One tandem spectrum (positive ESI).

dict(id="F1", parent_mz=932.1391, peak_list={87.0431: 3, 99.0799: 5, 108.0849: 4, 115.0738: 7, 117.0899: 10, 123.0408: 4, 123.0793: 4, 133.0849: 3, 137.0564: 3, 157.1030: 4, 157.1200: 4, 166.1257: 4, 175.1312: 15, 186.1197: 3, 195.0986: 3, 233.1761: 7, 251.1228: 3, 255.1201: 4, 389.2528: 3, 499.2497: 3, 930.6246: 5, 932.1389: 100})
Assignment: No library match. No formula scored well. By mass alone: 87.0431 C4H7O2+. Retention 10.4 min.

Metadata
Species: Homo sapiens
Acquired on: maXis
Study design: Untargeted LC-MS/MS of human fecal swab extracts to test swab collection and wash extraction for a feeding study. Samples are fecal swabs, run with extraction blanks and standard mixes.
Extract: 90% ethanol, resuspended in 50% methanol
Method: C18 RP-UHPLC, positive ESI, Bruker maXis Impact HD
Material: feces (swab extract)
Data set: feeding study
MassIVE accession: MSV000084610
